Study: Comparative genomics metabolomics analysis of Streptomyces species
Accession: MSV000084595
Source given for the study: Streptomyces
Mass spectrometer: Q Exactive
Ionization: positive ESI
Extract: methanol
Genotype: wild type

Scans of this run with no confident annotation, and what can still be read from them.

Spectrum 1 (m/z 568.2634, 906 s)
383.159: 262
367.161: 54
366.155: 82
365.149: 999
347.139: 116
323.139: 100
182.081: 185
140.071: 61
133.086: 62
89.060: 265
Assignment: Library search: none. Formula: undetermined. Fragments with one fitting formula: 140.071 C7H10NO2+, 133.086 C6H13O3+, 89.060 C4H9O2+.

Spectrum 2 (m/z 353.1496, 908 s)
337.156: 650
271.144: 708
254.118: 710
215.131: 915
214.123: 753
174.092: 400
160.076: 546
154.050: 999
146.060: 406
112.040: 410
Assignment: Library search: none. Formula: undetermined. Fragments with one fitting formula: 112.040 C5H6NO2+.

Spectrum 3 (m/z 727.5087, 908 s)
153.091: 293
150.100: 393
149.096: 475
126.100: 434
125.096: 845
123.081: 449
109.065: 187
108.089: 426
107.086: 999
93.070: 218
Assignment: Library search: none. Formula candidates: C51H67O3+ 0.28. Fragments with one fitting formula: 149.096 C10H13O+, 125.096 C8H13O+, 123.081 C8H11O+, 109.065 C7H9O+, 107.086 C8H11+, 93.070 C7H9+.
